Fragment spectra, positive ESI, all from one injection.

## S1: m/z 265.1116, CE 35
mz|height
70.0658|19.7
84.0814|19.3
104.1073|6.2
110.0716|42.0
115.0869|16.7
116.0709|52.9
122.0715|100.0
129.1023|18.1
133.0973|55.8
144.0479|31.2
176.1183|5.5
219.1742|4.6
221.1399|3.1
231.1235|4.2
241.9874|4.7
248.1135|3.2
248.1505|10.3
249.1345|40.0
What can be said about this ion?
Ion formula probably C12H17N4OS+. The spectrum may be mixed. RT = 863 s.
Peaks: 176.1183 = C10H14N3+ (loss of C2H3NOS); 144.0479 = C6H10NOS+ (loss of C6H7N3); 129.1023 = C6H13N2O+ (loss of C6H4N2S); 122.0715 = C6H8N3+ (loss of C6H9NOS); 115.0869 = C5H11N2O+ (loss of C7H6N2S); 110.0716 = C5H8N3+ (loss of C7H9NOS); 84.0814 = C5H10N+ (loss of C7H7N3OS); 70.0658 = C4H8N+ (loss of C8H9N3OS)

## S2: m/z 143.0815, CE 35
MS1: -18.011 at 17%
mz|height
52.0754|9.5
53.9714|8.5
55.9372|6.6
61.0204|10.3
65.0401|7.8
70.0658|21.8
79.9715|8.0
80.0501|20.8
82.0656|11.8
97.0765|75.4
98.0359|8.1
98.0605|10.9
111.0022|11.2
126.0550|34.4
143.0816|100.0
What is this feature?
Likely formula C6H10N2O2 ([M+H]+, ion C6H11N2O2+). Likely class: Carboxylic acids and derivatives. RT = 873 s.
Possible structures for C6H10N2O2 [M+H]+ (probability): 5-iminopiperidine-2-carboxylic acid, N=C1CCC(C(=O)O)NC1: 11%; 4-iminopiperidine-2-carboxylic acid, N=C1CCNC(C(=O)O)C1: 4%; none of these: 85%
Peaks: 143.0816 = C6H11N2O2+ precursor; 126.0550 = C6H8NO2+ (loss of NH3); 98.0605 = C5H8NO+ (loss of CH3NO); 97.0765 = C5H9N2+ (loss of CH2O2); 82.0656 = C5H8N+ (loss of CH3NO2); 80.0501 = C5H6N+ (loss of CH5NO2); 70.0658 = C4H8N+ (loss of C2H3NO2)

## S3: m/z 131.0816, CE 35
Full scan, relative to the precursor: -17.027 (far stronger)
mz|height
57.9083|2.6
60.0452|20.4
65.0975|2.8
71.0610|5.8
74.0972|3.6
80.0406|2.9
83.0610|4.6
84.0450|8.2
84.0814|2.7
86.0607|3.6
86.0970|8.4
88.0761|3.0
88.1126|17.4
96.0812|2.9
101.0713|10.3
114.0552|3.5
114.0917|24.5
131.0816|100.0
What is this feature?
The ion is C5H11N2O2+. RT = 873 s

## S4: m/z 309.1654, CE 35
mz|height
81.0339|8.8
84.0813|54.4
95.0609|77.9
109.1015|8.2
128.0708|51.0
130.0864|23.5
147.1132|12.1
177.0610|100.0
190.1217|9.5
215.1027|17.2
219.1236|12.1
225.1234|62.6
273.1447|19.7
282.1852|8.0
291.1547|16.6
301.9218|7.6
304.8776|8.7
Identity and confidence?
Ion formula probably C12H25N2O7+. This spectrum alone may not be enough to confirm it. RT = 875 s.
Possible structures for C12H24N2O7 [M+H]+ (probability): fructosyl-lysine, NC(CCCCNCC(=O)C(O)C(O)C(O)CO)C(=O)O: 22%; none of these: 78%
Peaks: 273.1447 = C12H21N2O5+ (loss of 2 H2O); 225.1234 = C11H17N2O3+ (loss of CH8O4); 219.1236 = C10H19O5+ (loss of C2H6N2O2); 215.1027 = C9H15N2O4+ (loss of C3H10O3); 147.1132 = C6H15N2O2+ (loss of C6H10O5); 130.0864 = C6H12NO2+ (loss of C6H13NO5); 128.0708 = C6H10NO2+ (loss of C6H15NO5); 109.1015 = C8H13+; 95.0609 = C5H7N2+; 84.0813 = C5H10N+; 81.0339 = C5H5O+

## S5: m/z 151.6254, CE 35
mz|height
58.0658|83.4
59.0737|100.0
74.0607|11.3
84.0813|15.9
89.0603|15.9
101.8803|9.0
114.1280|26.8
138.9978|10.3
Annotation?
No annotation. RT = 887 s

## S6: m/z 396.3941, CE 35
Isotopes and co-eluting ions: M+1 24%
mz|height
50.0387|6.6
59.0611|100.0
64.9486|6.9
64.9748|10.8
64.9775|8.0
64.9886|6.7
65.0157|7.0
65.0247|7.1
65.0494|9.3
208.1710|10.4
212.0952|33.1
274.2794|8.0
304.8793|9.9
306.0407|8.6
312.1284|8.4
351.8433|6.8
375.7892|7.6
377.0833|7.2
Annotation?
Ion formula probably C24H50N3O+. Another ion of the same compound would help confirm this. RT = 889 s.
Peaks: 208.1710 = C13H22NO+ (loss of C11H28N2); 59.0611 = C2H7N2+

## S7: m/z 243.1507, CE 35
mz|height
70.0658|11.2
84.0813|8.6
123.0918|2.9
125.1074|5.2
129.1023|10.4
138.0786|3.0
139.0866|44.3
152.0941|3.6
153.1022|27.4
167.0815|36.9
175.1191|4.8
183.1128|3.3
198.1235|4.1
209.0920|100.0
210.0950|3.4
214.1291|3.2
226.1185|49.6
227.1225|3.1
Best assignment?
Low-mass fragments fit 153.1022 C8H13N2O+, 139.0866 C7H11N2O+, 129.1023 C6H13N2O+, 125.1074 C7H13N2+, 84.0813 C5H10N+, 70.0658 C4H8N+. The spectrum may be mixed. RT = 895 s

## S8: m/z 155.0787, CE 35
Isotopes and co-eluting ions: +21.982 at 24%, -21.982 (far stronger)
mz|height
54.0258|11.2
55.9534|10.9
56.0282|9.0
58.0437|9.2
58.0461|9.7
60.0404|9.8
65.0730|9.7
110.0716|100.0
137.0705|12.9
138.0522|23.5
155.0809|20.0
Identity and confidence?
The ion is C5H12N2NaO2+. Another ion of the same compound would help confirm this. RT = 902 s

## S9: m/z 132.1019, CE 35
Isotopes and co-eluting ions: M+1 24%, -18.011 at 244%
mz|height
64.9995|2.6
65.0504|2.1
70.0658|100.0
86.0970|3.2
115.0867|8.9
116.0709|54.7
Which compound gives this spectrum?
Low-mass fragments fit 116.0709 C5H10NO2+, 70.0658 C4H8N+. Commonly read as 70.0658 (proline immonium), though other structures fit. RT = 904 s

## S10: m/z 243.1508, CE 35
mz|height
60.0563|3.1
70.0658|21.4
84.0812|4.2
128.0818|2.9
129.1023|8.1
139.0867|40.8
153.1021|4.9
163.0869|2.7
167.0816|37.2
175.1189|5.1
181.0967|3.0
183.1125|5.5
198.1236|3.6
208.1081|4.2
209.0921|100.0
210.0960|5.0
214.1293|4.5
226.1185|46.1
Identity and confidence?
Low-mass fragments fit 139.0867 C7H11N2O+, 129.1023 C6H13N2O+, 70.0658 C4H8N+. Commonly read as 70.0658 (proline immonium), though other structures fit. The spectrum may be mixed. RT = 915 s

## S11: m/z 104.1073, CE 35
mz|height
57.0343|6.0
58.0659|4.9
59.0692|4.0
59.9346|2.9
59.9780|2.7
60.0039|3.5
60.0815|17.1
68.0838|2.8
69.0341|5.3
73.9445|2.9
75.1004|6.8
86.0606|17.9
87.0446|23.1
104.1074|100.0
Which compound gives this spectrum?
The ion is C5H14NO+. This scan alone may not settle the call. The spectrum may be mixed. RT = 934 s

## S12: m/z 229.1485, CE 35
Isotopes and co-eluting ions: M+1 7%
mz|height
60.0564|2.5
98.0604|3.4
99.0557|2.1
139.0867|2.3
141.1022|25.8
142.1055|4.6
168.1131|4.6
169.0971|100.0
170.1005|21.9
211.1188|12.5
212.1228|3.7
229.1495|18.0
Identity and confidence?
Likely formula C9H17N5O2 ([M+H]+, ion C9H18N5O2+). What was isolated is the M+1 isotope of that ion. RT = 958 s

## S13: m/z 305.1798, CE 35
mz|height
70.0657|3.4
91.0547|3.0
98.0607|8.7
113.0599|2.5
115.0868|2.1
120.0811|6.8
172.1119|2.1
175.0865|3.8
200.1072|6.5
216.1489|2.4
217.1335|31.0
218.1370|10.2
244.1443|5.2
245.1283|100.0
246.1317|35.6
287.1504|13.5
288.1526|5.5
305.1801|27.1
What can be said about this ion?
[M+H]+ of C15H21N5O2; probably N=C(N)NCCCC1NC(=O)C(Cc2ccccc2)NC1=O or a near isomer. What was isolated is the M+1 isotope of that ion. RT = 960 s

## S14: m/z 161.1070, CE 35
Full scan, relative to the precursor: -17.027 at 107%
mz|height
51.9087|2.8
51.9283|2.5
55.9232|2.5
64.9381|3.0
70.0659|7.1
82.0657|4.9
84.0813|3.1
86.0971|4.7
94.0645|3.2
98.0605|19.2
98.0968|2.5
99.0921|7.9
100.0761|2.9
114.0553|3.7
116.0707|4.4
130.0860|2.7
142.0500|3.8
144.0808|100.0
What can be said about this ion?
Likely formula C10H12N2 ([M+H]+, ion C10H13N2+). RT = 961 s.
Possible structures for C10H12N2 [M+H]+ (probability): Tryptamine, NCCc1c[nH]c2ccccc12: 17%; (2-methyl-3H-indol-5-yl)methanamine, CC1=Nc2ccc(CN)cc2C1: 5%; none of these: 78%
Peaks: 144.0808 = C10H10N+ (loss of NH3); 82.0657 = C5H8N+ (loss of C5H5N); 70.0659 = C4H8N+ (loss of C6H5N)

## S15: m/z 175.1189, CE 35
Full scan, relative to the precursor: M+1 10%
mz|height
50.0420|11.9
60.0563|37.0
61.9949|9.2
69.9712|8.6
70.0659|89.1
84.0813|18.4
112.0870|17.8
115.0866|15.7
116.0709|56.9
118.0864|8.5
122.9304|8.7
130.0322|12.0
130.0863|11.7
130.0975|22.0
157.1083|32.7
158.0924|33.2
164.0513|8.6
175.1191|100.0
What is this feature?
Tentatively Arginine, NC(N)=NCCCC(N)C(=O)O (C6H14N4O2, [M+H]+). Likely class: Carboxylic acids and derivatives. RT = 1069 s.
Possible structures for C6H14N4O2 [M+H]+ (probability): Arginine, NC(N)=NCCCC(N)C(=O)O: 67%; none of these: 33%
Peaks: 175.1191 = C6H15N4O2+ precursor; 158.0924 = C6H12N3O2+ (loss of NH3); 157.1083 = C6H13N4O+ (loss of H2O); 130.0975 = C5H12N3O+ (loss of CH3NO); 118.0864 = C5H12NO2+ (loss of CH3N3); 116.0709 = C5H10NO2+ (loss of CH5N3); 115.0866 = C5H11N2O+ (loss of CH4N2O); 112.0870 = C5H10N3+ (loss of CH5NO2); 84.0813 = C5H10N+ (loss of CH5N3O2); 70.0659 = C4H8N+ (loss of C2H7N3O2)

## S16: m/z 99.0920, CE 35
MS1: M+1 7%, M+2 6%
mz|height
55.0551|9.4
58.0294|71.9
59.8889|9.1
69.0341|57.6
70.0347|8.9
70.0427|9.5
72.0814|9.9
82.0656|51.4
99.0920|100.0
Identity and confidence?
Mass differences fit NH3 to 82.0656, HCN to 72.0814. Low-mass fragments fit 82.0656 C5H8N+, 72.0814 C4H10N+. RT = 1125 s

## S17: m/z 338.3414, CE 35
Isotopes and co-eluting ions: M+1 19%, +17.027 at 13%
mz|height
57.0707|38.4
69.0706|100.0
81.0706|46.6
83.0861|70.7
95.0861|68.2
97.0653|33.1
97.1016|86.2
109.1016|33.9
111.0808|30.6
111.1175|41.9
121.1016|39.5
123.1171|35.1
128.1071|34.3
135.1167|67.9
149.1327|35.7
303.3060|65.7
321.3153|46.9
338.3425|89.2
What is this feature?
Likely formula C22H43NO ([M+H]+, ion C22H44NO+). Likely class: Fatty Acyls. RT = 1235 s.
Peaks: 338.3425 = C22H44NO+ precursor; 321.3153 = C22H41O+ (loss of NH3); 303.3060 = C22H39+ (loss of H2O + NH3); 149.1327 = C11H17+ (loss of C11H27NO); 135.1167 = C10H15+; 128.1071 = C7H14NO+; 123.1171 = C9H15+; 121.1016 = C9H13+; 111.1175 = C8H15+; 111.0808 = C7H11O+; 109.1016 = C8H13+; 97.1016 = C7H13+; 97.0653 = C6H9O+; 95.0861 = C7H11+; 83.0861 = C6H11+; 81.0706 = C6H9+; 69.0706 = C5H9+; 57.0707 = C4H9+

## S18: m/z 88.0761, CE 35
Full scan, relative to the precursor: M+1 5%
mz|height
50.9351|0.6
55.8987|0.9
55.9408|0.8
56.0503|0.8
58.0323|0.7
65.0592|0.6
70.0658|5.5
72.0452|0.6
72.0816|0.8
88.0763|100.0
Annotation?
Likely formula C4H9NO ([M+H]+, ion C4H10NO+). RT = 1260 s.
Peaks: 88.0763 = C4H10NO+ precursor; 72.0452 = C3H6NO+ (loss of CH4); 70.0658 = C4H8N+ (loss of H2O); 56.0503 = C3H6N+ (loss of CH4O)

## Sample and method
Organism or sample type: Bacteroides thetaiotaomicron
Mass spectrometer: Thermo Q-Exactive HF
Study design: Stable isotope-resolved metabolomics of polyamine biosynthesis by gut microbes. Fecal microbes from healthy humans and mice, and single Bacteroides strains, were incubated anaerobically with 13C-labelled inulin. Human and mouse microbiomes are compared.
Run details: treatment: 13C-labelled inulin tracer; time: 24 h; material: microbial cells; method: HILIC-HRMS; strain: ATCC 29148
Study: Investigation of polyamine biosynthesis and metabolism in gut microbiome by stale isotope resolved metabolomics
